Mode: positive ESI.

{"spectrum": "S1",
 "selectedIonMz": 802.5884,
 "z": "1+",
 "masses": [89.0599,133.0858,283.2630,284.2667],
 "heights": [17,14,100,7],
 "ion": ["C4H9O2+","C6H13O3+","C18H35O2+",""]}
Call: Likely CCCCCCCCCCCCCCCC(=O)OCCOCCOCCOCCOCCOCCOCCOCCOCCOCCOCCOCCO or a close isomer (C40H80O14, [M+NH4]+). Likely class: Fatty Acyls. Retention 8.0 min.
Structure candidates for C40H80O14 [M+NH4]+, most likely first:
CCCCCCCCCCCCCCCC(=O)OCCOCCOCCOCCOCCOCCOCCOCCOCCOCCOCCOCCO (0.72)
not listed (0.28)

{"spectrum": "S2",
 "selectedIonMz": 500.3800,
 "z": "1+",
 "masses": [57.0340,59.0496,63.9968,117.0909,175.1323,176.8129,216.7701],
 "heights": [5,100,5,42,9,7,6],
 "ion": ["C3H5O+","C3H7O+","","C6H13O2+","C9H19O3+","",""]}
Call: [M+NH4]+ of C24H50O9, probably PPG (8), CC(O)COC(C)COC(C)COC(C)COC(C)COC(C)COC(C)COC(C)CO. Likely class: Organooxygen compounds. Retention 4.6 min.
Structure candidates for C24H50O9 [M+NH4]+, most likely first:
PPG (8), CC(O)COC(C)COC(C)COC(C)COC(C)COC(C)COC(C)COC(C)CO (0.71)
CC(O)COC(C)COC(C)COC(C)COCC(C)OCC(C)OCC(C)OCC(C)O (0.06)
not listed (0.23)

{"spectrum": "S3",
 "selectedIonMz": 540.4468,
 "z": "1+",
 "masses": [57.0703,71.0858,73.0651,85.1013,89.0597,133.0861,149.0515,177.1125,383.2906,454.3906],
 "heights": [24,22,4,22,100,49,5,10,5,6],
 "ion": ["C4H9+","C5H11+","C4H9O+","C6H13+","","","","","","C27H52NO4+"]}
Call: [M+NH4]+ of C28H58O8; a weak lead is CCCCCCCCCCCCCCOCCOCCOCCOCCOCCOCCOCCO or something close to it. Retention 7.8 min.
Structure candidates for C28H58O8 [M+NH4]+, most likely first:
CCCCCCCCCCCCCCOCCOCCOCCOCCOCCOCCOCCO (0.61)
not listed (0.39)

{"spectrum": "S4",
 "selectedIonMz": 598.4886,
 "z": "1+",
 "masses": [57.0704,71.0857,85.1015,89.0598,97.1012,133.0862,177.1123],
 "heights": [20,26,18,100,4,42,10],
 "ion": ["C4H9+","C5H11+","C6H13+","","C7H13+","",""]}
Call: [M+NH4]+ of C31H64O9; a weak lead is CCCCCCCCCCCCCCCOCCOCCOCCOCCOCCOCCOCCOCCO or something close to it. Retention 8.2 min.
Structure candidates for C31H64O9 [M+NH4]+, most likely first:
CCCCCCCCCCCCCCCOCCOCCOCCOCCOCCOCCOCCOCCO (0.64)
not listed (0.36)

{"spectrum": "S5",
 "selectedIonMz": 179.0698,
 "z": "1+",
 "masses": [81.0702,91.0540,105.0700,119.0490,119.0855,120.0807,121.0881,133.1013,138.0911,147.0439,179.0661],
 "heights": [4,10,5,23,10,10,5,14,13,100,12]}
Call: Losses from the precursor: CH4O to 147.0439, C2H4O2 to 119.0490. Tentative formulas, best first: C10H11O3+ (58% of fragment height). Assuming C10H11O3+: peaks explained: 147.0439 C9H7O2+, 119.0490 C8H7O+, 105.0700 C8H9+, 91.0540 C7H7+, 81.0702 C6H9+. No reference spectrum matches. Retention 3.9 min.

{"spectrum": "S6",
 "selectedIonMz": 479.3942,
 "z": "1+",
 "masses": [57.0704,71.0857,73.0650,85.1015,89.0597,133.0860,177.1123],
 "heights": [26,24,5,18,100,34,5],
 "ion": ["C4H9+","C5H11+","C4H9O+","C6H13+","","",""]}
Call: [M+H]+ of C26H54O7; a weak lead is 3,6,9,12,15,18-Hexaoxadotriacontan-1-ol, CCCCCCCCCCCCCCOCCOCCOCCOCCOCCOCCO or something close to it. Likely class: Organooxygen compounds. Retention 7.9 min.
Structure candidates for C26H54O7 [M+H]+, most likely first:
3,6,9,12,15,18-Hexaoxadotriacontan-1-ol, CCCCCCCCCCCCCCOCCOCCOCCOCCOCCOCCO (0.67)
not listed (0.33)

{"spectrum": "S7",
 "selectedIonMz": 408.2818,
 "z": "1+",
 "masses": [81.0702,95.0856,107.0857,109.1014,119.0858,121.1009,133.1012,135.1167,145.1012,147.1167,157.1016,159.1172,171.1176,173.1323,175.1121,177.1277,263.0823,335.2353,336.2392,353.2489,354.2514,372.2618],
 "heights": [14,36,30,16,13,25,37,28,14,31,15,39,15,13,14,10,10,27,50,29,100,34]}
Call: Likely formula C24H38O5 ([M+H]+, ion C24H39O5+). What was isolated is the M+1 isotope of that ion. Retention 4.9 min.

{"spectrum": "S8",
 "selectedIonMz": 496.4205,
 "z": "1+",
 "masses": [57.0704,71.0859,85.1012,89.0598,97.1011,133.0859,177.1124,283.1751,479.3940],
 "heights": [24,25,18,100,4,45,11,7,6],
 "ion": ["C4H9+","C5H11+","C6H13+","","C7H13+","","","C12H27O7+","C26H55O7+"]}
Call: [M+NH4]+ of C26H54O7; a weak lead is 3,6,9,12,15,18-Hexaoxadotriacontan-1-ol, CCCCCCCCCCCCCCOCCOCCOCCOCCOCCOCCO or something close to it. Likely class: Organooxygen compounds. Retention 7.9 min.
Structure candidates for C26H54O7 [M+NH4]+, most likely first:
3,6,9,12,15,18-Hexaoxadotriacontan-1-ol, CCCCCCCCCCCCCCOCCOCCOCCOCCOCCOCCO (0.59)
not listed (0.41)

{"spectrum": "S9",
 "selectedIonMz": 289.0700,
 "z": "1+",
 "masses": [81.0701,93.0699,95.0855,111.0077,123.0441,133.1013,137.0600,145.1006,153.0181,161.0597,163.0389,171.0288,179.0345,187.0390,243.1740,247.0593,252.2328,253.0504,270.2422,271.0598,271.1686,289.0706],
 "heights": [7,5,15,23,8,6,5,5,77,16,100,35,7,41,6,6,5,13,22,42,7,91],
 "ion": ["","C7H9+","","C5H3O3+","C7H7O2+","","C8H9O2+","","C7H5O4+","C10H9O2+","C9H7O3+","C7H7O5+","C9H7O4+","C11H7O3+","","C13H11O5+","","C15H9O4+","","C15H11O5+","","C15H13O6+ precursor"]}
Call: [M+H]+ of C15H12O6; a weak lead is 2',3,4,4',6'-pentahydroxychalcone, O=C(C=Cc1ccc(O)c(O)c1)c1c(O)cc(O)cc1O or something close to it. Retention 3.6 min.
Structure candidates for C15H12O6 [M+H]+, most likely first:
2',3,4,4',6'-pentahydroxychalcone, O=C(C=Cc1ccc(O)c(O)c1)c1c(O)cc(O)cc1O (0.17)
Eriodictyol, O=C1CC(c2ccc(O)c(O)c2)Oc2cc(O)cc(O)c21 (0.07)
O=C(C=Cc1ccc(O)cc1O)c1c(O)cc(O)cc1O (0.03)
not listed (0.73)

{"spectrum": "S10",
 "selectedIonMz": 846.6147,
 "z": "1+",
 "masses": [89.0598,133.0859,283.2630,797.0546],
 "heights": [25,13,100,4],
 "ion": ["C4H9O2+","C6H13O3+","C18H35O2+",""]}
Call: Likely CCCCCCCCCCCCCCCC(=O)OCCOCCOCCOCCOCCOCCOCCOCCOCCOCCOCCOCCOCCO or a close isomer (C42H84O15, [M+NH4]+). Retention 8.0 min.
Structure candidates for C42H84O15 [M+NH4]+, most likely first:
CCCCCCCCCCCCCCCC(=O)OCCOCCOCCOCCOCCOCCOCCOCCOCCOCCOCCOCCOCCO (0.72)
not listed (0.28)

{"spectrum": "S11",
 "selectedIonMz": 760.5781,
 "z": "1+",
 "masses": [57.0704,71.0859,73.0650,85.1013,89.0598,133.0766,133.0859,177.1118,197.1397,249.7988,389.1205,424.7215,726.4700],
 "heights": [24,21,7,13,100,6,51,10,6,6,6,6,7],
 "ion": ["C4H9+","C5H11+","C4H9O+","C6H13+","C4H9O2+","","C6H13O3+","C8H17O4+","","","","",""]}
Call: [M+NH4]+ of C38H78O13; a weak lead is CCCCCCCCCCCCCCOCCOCCOCCOCCOCCOCCOCCOCCOCCOCCOCCOCCO or something close to it. Retention 7.7 min.
Structure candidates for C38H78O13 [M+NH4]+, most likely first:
CCCCCCCCCCCCCCOCCOCCOCCOCCOCCOCCOCCOCCOCCOCCOCCOCCO (0.50)
not listed (0.50)

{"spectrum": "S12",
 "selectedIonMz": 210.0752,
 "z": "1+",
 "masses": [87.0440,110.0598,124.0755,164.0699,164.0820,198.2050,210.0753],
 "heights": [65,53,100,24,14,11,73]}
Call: Losses from the precursor: CH2O2 to 164.0699, C3H2O3 to 124.0755. Tentative formulas, best first: C10H12NO4+ (81% of fragment height). The first would be C10H11NO4 as [M+H]+. Assuming C10H12NO4+: fragments: 164.0699 C9H10NO2+, 124.0755 C7H10NO+, 110.0598 C6H8NO+, 87.0440 C4H7O2+. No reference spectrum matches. Retention 0.7 min.

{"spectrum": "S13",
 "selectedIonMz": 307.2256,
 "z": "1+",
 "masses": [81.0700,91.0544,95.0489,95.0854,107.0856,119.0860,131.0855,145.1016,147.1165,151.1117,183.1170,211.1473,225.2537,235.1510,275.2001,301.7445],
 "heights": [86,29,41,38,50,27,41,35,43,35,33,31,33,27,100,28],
 "ion": ["C6H9+","C7H7+","C6H7O+","C7H11+","C8H11+","C9H11+","C10H11+","C11H13+","C11H15+","C10H15O+","","C16H19+","","","C18H27O2+",""]}
Call: Tentative composition C19H31O3+. Retention 5.5 min.
Structure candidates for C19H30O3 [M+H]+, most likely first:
CCC=CCC1C(=O)C=CC1CCCCCCCC(=O)OC (0.15)
not listed (0.85)

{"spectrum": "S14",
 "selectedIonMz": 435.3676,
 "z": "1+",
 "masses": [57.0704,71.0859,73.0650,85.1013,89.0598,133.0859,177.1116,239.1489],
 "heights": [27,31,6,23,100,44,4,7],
 "ion": ["C4H9+","C5H11+","C4H9O+","C6H13+","","","","C10H23O6+"]}
Call: [M+H]+ of C24H50O6; a weak lead is CCCCCCCCCCCCCCOCCOCCOCCOCCOCCO or something close to it. Likely class: Organooxygen compounds. Retention 7.9 min.
Structure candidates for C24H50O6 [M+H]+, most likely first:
CCCCCCCCCCCCCCOCCOCCOCCOCCOCCO (0.54)
not listed (0.46)

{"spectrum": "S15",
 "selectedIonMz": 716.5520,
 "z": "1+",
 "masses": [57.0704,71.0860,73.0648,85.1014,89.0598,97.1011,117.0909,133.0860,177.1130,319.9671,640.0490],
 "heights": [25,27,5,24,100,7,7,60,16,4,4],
 "ion": ["C4H9+","C5H11+","C4H9O+","C6H13+","C4H9O2+","C7H13+","C6H13O2+","C6H13O3+","C8H17O4+","",""]}
Call: [M+NH4]+ of C36H74O12; a weak lead is CCCCCCCCCCCCCCOCCOCCOCCOCCOCCOCCOCCOCCOCCOCCOCCO or something close to it. Likely class: Organooxygen compounds. Retention 7.7 min.
Structure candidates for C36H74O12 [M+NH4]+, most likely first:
CCCCCCCCCCCCCCOCCOCCOCCOCCOCCOCCOCCOCCOCCOCCOCCO (0.57)
not listed (0.43)

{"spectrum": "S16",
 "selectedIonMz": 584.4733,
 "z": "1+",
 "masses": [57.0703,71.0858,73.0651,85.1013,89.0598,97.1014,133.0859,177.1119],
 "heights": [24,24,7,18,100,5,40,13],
 "ion": ["C4H9+","C5H11+","C4H9O+","C6H13+","C4H9O2+","C7H13+","C6H13O3+","C8H17O4+"]}
Call: [M+NH4]+ of C30H62O9; a weak lead is CCCCCCCCCCCCCCOCCOCCOCCOCCOCCOCCOCCOCCO or something close to it. Likely class: Organooxygen compounds. Retention 7.8 min.
Structure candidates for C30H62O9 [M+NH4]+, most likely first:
CCCCCCCCCCCCCCOCCOCCOCCOCCOCCOCCOCCOCCO (0.61)
not listed (0.39)

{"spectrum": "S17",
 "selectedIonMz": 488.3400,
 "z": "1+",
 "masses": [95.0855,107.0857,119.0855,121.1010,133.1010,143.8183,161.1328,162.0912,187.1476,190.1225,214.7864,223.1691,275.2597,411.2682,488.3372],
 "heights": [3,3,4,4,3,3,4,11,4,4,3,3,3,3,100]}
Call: Tentative formulas, best first: C26H50NO5S+ (82% of fragment height). The first would be C26H49NO5S as [M+H]+. Assuming C26H50NO5S+: peaks explained: 223.1691 C14H23O2+, 190.1225 C12H16NO+, 187.1476 C14H19+, 162.0912 C10H12NO+, 161.1328 C12H17+, 133.1010 C10H13+, 121.1010 C9H13+, 119.0855 C9H11+, 107.0857 C8H11+, 95.0855 C7H11+. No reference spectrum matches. Retention 4.8 min.

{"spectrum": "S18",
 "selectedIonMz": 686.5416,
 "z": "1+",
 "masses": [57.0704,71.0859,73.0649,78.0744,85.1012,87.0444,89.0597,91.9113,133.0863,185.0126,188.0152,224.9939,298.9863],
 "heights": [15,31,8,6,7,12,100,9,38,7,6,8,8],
 "ion": ["C4H9+","C5H11+","C4H9O+","","C6H13+","C4H7O2+","C4H9O2+","","C6H13O3+","","","",""]}
Call: [M+NH4]+ of C35H72O11; a weak lead is CCCCCCCCCCCCCCCOCCOCCOCCOCCOCCOCCOCCOCCOCCOCCO or something close to it. Likely class: Organooxygen compounds. Retention 8.1 min.
Structure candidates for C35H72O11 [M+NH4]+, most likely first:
CCCCCCCCCCCCCCCOCCOCCOCCOCCOCCOCCOCCOCCOCCOCCO (0.40)
not listed (0.60)

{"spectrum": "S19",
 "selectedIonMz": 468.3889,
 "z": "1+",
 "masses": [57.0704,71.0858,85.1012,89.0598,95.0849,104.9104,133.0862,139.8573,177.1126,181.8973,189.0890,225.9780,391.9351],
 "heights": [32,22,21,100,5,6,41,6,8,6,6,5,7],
 "ion": ["C4H9+","C5H11+","C6H13+","","C7H11+","","","","","","","",""]}
Call: [M+NH4]+ of C24H50O7; a weak lead is Hexaethylene glycol monododecyl ether, CCCCCCCCCCCCOCCOCCOCCOCCOCCOCCO or something close to it. Likely class: Organooxygen compounds. Retention 7.1 min.
Structure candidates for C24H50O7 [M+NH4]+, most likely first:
Hexaethylene glycol monododecyl ether, CCCCCCCCCCCCOCCOCCOCCOCCOCCOCCO (0.54)
not listed (0.46)

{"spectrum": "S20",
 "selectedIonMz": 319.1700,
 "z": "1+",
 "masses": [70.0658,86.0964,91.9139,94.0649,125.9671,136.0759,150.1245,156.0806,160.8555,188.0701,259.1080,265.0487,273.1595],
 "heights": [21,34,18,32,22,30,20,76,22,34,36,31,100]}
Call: Low-mass fragments fit 156.0806 C11H10N+, 94.0649 C6H8N+, 86.0964 C5H12N+, 70.0658 C4H8N+. No confident formula. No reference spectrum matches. Retention 2.9 min.

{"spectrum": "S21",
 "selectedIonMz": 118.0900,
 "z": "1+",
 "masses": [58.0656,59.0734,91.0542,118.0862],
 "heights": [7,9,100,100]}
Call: No confident formula. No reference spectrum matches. Retention 2.7 min.

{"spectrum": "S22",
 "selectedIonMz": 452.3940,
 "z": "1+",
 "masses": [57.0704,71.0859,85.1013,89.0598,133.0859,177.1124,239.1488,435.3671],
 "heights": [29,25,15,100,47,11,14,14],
 "ion": ["C4H9+","C5H11+","C6H13+","","","","C10H23O6+","C24H51O6+"]}
Call: [M+NH4]+ of C24H50O6; a weak lead is CCCCCCCCCCCCCCOCCOCCOCCOCCOCCO or something close to it. Retention 7.9 min.
Structure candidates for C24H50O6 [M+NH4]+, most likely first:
CCCCCCCCCCCCCCOCCOCCOCCOCCOCCO (0.54)
not listed (0.46)

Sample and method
Species: Mus musculus
Instrument: Q Exactive
This injection: setting: chronic disruption of rhythms; time: day 48; material: feces; method: C18 reverse phase, positive mode, Q Exactive; social defeat: SHC; latitude and longitude as deposited: 40.10 N, 107.25 W; strain: C57BL/6N; treatment: heat-killed Mycobacterium vaccae immunization (vs vehicle)
Title: ONR Primary - Stool
